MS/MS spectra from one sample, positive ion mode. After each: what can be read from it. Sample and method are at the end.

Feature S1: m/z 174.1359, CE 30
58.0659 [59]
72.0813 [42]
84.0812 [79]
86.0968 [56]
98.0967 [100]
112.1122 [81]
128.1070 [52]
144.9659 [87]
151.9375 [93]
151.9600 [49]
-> Low-mass fragments fit 128.1070 C7H14NO+, 112.1122 C7H14N+, 98.0967 C6H12N+. The spectrum may be mixed. tR 1.1 min.

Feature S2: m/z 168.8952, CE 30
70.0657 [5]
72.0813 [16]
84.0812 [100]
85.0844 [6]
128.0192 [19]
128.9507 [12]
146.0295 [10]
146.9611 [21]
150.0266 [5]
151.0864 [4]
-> Unknown. The spectrum may be mixed. tR 1.1 min.

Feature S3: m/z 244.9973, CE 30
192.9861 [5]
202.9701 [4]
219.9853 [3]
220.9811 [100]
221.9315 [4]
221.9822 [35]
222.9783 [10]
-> Reads as inorganic or metal-containing ion. Estimated probability 0.80. tR 1.2 min.

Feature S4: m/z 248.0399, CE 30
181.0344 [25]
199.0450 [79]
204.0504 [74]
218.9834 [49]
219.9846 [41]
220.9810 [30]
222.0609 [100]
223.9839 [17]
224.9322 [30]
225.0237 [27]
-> Precursor loses CO2 to 204.0504. tR 1.2 min.

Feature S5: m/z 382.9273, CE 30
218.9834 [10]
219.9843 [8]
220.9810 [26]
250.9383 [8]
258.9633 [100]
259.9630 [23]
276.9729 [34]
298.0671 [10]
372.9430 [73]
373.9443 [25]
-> Reads as inorganic or metal-containing ion. Estimated probability 0.80. tR 1.2 min.

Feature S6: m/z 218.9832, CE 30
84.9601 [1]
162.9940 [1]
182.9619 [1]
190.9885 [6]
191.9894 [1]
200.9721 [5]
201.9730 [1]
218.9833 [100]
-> Precursor loses H2O to 200.9721, CO to 190.9885, 2 H2O to 182.9619. tR 1.2 min.

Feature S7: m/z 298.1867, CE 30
84.9601 [4]
166.0974 [7] C8H12N3O+
178.0975 [5] C9H12N3O+
193.1083 [28] C9H13N4O+
234.9608 [8]
239.1136 [100] C10H15N4O3+ (C3H9N lost)
240.1166 [6]
251.9320 [3]
252.9321 [3]
298.1871 [6] C13H24N5O3+ precursor
-> Ion formula probably C13H24N5O3+. Class: Carboxylic acids and derivatives. Estimated probability 0.76. tR 1.2 min.
Possible structures for C13H24N5O3 [M]+ (probability): Diphthamide, C[N+](C)(C)C(CCc1nc(CC(N)C(=O)O)c[nH]1)C(N)=O (0.26); not listed (0.74)

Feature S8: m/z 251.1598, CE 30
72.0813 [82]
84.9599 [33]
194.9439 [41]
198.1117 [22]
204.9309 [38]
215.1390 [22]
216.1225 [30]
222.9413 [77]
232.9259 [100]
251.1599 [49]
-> Precursor loses H2O + NH3 to 216.1225, 2 H2O to 215.1390. Low-mass fragments fit 72.0813 C4H10N+. tR 1.2 min.

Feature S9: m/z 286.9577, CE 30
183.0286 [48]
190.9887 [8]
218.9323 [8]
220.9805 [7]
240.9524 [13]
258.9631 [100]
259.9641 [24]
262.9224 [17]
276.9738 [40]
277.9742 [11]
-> Reads as inorganic or metal-containing ion. Estimated probability 0.80. tR 1.2 min.

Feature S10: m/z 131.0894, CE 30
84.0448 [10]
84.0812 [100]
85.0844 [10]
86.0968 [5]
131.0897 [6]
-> Unknown. tR 1.3 min.

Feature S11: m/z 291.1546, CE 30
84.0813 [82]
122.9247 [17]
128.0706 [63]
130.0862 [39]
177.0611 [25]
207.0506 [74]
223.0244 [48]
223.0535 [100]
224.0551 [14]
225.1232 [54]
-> Ion formula probably C12H23N2O6+. tR 1.3 min.

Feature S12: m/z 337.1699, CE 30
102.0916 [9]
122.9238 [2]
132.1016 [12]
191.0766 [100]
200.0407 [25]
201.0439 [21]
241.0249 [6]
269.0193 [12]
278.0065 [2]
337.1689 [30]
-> Ion formula C12H25N4O7+; adduct and structure open. This scan alone may not settle the call. tR 1.3 min.

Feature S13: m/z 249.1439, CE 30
60.0815 [34] C3H10N+
102.0916 [16] C5H12NO+
112.8959 [13]
126.0551 [4] C6H8NO2+
132.1019 [48] C6H14NO2+
144.0656 [16] C6H10NO3+
172.0602 [18] C7H10NO4+ (C3H11NO lost)
190.0709 [93] C7H12NO5+ (C3H9N lost)
191.0757 [9]
249.1442 [100] C10H21N2O5+ precursor
-> Ion formula probably C10H21N2O5+. Estimated probability 0.73. tR 1.3 min.

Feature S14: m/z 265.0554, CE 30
60.0815 [13] C3H10N+
85.0398 [9] C3H5N2O+
112.8958 [25]
116.0710 [10] C5H10NO2+
120.9663 [25]
146.0269 [8]
150.0526 [23]
167.0790 [100] C6H12N2NaO2+ (H3PO4 lost)
219.0823 [8]
265.0564 [8] C6H15N2NaO6P+ precursor
-> Ion formula probably C6H15N2NaO6P+. Class: Carboxylic acids and derivatives. Estimated probability 0.86. tR 1.4 min.

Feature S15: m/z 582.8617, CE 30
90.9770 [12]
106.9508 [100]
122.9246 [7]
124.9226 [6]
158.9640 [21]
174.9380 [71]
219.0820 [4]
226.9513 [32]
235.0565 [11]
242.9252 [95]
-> Reads as inorganic or metal-containing ion. Estimated probability 0.80. tR 1.4 min.

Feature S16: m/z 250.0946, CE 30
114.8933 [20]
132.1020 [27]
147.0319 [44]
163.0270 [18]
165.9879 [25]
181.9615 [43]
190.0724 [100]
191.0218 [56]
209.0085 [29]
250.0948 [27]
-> Ion formula C10H17KN3O2+; adduct and structure open. This ion alone may not settle the call. tR 1.4 min.

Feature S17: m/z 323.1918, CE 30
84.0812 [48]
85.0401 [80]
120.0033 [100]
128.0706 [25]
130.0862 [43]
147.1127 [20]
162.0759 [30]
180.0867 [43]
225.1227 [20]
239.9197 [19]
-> Low-mass fragments fit 147.1127 C6H15N2O2+, 130.0862 C6H12NO2+, 128.0706 C6H10NO2+, 85.0401 C3H5N2O+, 84.0812 C5H10N+. Commonly read as 84.0812 (lysine or pipecolate immonium), though other structures fit. tR 1.4 min.

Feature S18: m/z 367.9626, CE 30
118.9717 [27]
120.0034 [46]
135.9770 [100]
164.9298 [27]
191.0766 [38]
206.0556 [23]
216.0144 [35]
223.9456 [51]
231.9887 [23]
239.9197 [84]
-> No annotation. tR 1.4 min.

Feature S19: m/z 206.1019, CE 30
74.0605 [34] C3H8NO+
86.0604 [55] C4H8NO+
86.0968 [21] C5H12N+
97.0286 [16] C5H5O2+
104.1072 [19] C5H14NO+
146.9815 [100]
149.0231 [35]
158.0809 [25] C7H12NO3+ (CH4O2 lost)
188.0915 [62] C8H14NO4+ (H2O lost)
206.1020 [77] C8H16NO5+ precursor
-> Ion formula C8H16NO5+; adduct and structure open. Class: Organooxygen compounds. Estimated probability 1.00. tR 1.4 min.
Possible structures for C8H17NO6 [M+H-H2O]+ (probability): O=CC(NCCO)C(O)C(O)C(O)CO (in silico) (0.16); 2-(2-aminoethoxy)-3,4,5,6-tetrahydroxyhexanal, NCCOC(C=O)C(O)C(O)C(O)CO (0.05); CC(O)NC(C=O)C(O)C(O)C(O)CO (in silico) (0.05); not listed (0.74)

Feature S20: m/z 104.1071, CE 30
58.0658 [1] C3H8N+ (C2H6O lost)
60.0815 [13] C3H10N+ (C2H4O lost)
104.1072 [100] C5H14NO+ precursor
-> Ion formula probably C5H14NO+. May be an in-source fragment. Estimated probability 0.70. tR 1.4 min.

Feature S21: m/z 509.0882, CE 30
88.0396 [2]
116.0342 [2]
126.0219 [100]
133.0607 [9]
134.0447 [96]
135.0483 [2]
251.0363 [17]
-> Formula candidates: C18H25N2O11S2+, score 0.27. tR 1.5 min.

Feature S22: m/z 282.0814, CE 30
88.0397 [26] C3H6NO2+
97.0287 [57] C5H5O2+
102.0551 [22] C4H8NO2+
120.0656 [41] C4H10NO3+
130.0498 [81] C5H8NO3+
150.0264 [22]
151.0280 [25]
171.0524 [100] C7H9NO4+•
200.0552 [27] C8H10NO5+ (CH6O4 lost)
246.0604 [82] C9H12NO7+ (2 H2O lost)
-> C9H16NO9+; most likely C9H15NO9 as [M+H]+. No structure assigned. Estimated probability 0.82. tR 1.5 min.

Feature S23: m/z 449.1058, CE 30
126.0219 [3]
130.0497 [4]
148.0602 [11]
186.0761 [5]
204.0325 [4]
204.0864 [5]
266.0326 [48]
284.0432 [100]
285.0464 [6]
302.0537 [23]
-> Ion formula probably C16H26KO12+. This ion alone may not settle the call. tR 1.5 min.

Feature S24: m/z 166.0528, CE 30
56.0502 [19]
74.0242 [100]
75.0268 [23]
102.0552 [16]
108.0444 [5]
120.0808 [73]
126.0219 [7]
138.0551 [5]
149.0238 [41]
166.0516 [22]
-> Low-mass fragments fit 102.0552 C4H8NO2+, 74.0242 C2H4NO2+. tR 1.5 min.

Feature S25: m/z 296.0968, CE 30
97.0287 [19] C5H5O2+
102.0551 [23] C4H8NO2+
102.0915 [27] C5H12NO+
118.0863 [30] C5H12NO2+
144.0653 [56] C6H10NO3+
179.0046 [100]
185.0681 [100] C8H11NO4+•
214.0705 [27] C9H12NO5+ (CH6O4 lost)
260.0761 [69] C10H14NO7+ (2 H2O lost)
278.0873 [21] C10H16NO8+ (H2O lost)
-> Ion formula probably C10H18NO9+. Estimated probability 0.82. tR 1.6 min.
Possible structures for C10H17NO9 [M+H]+ (probability): O=C(O)CC(NCC(=O)C(O)C(O)C(O)CO)C(=O)O (0.15); NC(CC(=O)O)C(=O)OC(C=O)C(O)C(O)C(O)CO (0.04); not listed (0.81)

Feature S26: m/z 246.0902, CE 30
60.0815 [40] C3H10N+
98.9845 [17]
102.0916 [12] C5H12NO+
125.0169 [23] C5H5N2S+
132.0654 [11] C5H10NO3+
143.0273 [100] C5H7N2OS+
143.0814 [9] C6H11N2O2+
184.0903 [13] C8H14N3S+ (CH2O3 lost)
202.1007 [77] C8H16N3OS+ (CO2 lost)
246.0911 [15] C9H16N3O3S+ precursor
-> C9H16N3O3S+; most likely C9H16N3O3S as [M]+. No structure assigned. Estimated probability 0.73. tR 1.6 min.
Possible structures (probability): C[N+](C)(C)C(C(=O)[O-])C(O)c1c[nH]c(=S)[nH]1 as [M]+ (0.18); C[N+](C)(C)C(Cc1cnc(SO)[nH]1)C(=O)O as [M]+ (0.06); not listed (0.76)

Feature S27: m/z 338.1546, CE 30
60.0815 [23] C3H10N+
70.0657 [53] C4H8N+
84.0813 [67] C5H10N+
102.0918 [43] C5H12NO+
116.0708 [89] C5H10NO2+
130.0863 [83] C6H12NO2+
131.0449 [32] C4H7N2O3+
147.1126 [100] C6H15N2O2+
237.0864 [72] C11H13N2O4+
258.0970 [29] C11H16NO6+ (CH8N2O2 lost)
-> Ion formula probably C12H24N3O8+. This scan alone may not settle the call. Estimated probability 0.88. tR 1.6 min.

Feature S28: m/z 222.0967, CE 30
84.0448 [18] C4H6NO+
98.0604 [9] C5H8NO+
104.1073 [24] C5H14NO+
126.0550 [65] C6H8NO2+ (C2H8O4 lost)
138.0549 [100] C7H8NO2+ (CH8O4 lost)
144.0654 [48] C6H10NO3+ (C2H6O3 lost)
149.0232 [55]
168.0654 [24] C8H10NO3+ (3 H2O lost)
186.0760 [22] C8H12NO4+ (2 H2O lost)
204.0867 [14] C8H14NO5+ (H2O lost)
-> [M+H]+ of C8H15NO6; probably N-acetylglucosamine, CC(=O)NC1C(O)OC(CO)C(O)C1O or a near isomer. Class: Organooxygen compounds. Estimated probability 0.73. tR 1.6 min.

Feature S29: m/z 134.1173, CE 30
58.0656 [2]
60.0814 [2]
74.0242 [2]
102.0915 [81] C5H12NO+ (CH4O lost)
103.0948 [3]
134.1173 [100] C6H16NO2+ precursor
-> C6H16NO2+; most likely C6H16NO2 as [M]+. No structure assigned. Estimated probability 0.76. tR 1.6 min.
Possible structures for C6H16NO2 [M]+ (probability): COC(O)C[N+](C)(C)C (in silico) (0.20); not listed (0.80)

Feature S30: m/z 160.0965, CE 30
84.0448 [4] C4H6NO+ (C3H8O2 lost)
113.9639 [11]
114.0551 [8] C5H8NO2+ (C2H6O lost)
114.0915 [4] C6H12NO+ (CH2O2 lost)
115.0867 [4]
118.0653 [8]
130.0499 [4] C5H8NO3+ (C2H6 lost)
131.9742 [9]
144.0654 [12] C6H10NO3+ (CH4 lost)
160.0967 [100] C7H14NO3+ precursor
-> C7H14NO3+; most likely C7H13NO3 as [M+H]+. No structure assigned. Estimated probability 0.85. tR 1.6 min.

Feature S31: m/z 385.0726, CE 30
117.0547 [22] C5H9O3+
120.0115 [26] C3H6NO2S+
138.0548 [48] C7H8NO2+
151.9834 [45]
162.0760 [28] C6H12NO4+
168.0657 [24] C8H10NO3+
218.0479 [56] C8H12NO4S+
236.0585 [42] C8H14NO5S+
264.0535 [100] C9H14NO6S+
266.0692 [40] C9H16NO6S+
-> C12H21N2O8S2+; most likely C12H20N2O8S2 as [M+H]+. No structure assigned. Class: Carboxylic acids and derivatives. Estimated probability 0.85. tR 1.7 min.

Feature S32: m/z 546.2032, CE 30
85.0288 [4]
112.0508 [42]
126.0549 [51] C6H8NO2+
138.0548 [57] C7H8NO2+
139.0583 [4]
144.0651 [6] C6H10NO3+
168.0652 [43] C8H10NO3+
186.0761 [44] C8H12NO4+
204.0867 [100] C8H14NO5+
333.3449 [3]
-> [M+H]+ of C20H35NO16; a weak lead is beta-Galp-(1->4)-Glcp-(1->3)-GalpNAc, CC(=O)NC1C(O)OC(CO)C(O)C1OC1OC(CO)C(OC2OC(CO)C(O)C(O)C2O)C(O)C1O or something close to it. Class: Organooxygen compounds. Estimated probability 0.52. tR 1.7 min.

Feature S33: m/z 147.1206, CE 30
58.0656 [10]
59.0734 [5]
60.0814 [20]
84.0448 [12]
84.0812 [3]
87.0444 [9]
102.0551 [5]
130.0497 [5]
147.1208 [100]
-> Ion formula C7H16NO2+; adduct and structure open. What was isolated is the M+1 isotope of that ion. Estimated probability 0.93. tR 1.7 min.

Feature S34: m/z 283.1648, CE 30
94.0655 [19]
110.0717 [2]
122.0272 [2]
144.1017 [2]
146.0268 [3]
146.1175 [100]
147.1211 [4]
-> Formula candidates: C14H23N2O4+, score 0.88. The first would be C14H22N2O4 as [M+H]+. If C14H23N2O4+: main product ions: 146.1175 C7H16NO2+, 94.0655 C6H8N+. tR 1.8 min.

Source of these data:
Species: Mus musculus
MS platform: Thermo Q Exactive Orbitrap
Study design: Mice underwent unilateral renal ischemia-reperfusion (UIR) or sham surgery, then received FG4592 or vehicle daily for 18 days. Kidney metabolomes at day 21 were compared to study the AKI to CKD transition and the effect of FG4592.
Material: kidney
Strain: C57BL/6
Time: day 21 after surgery
Treatment: unilateral ischemia-reperfusion (UIR)
Method: positive mode
Study: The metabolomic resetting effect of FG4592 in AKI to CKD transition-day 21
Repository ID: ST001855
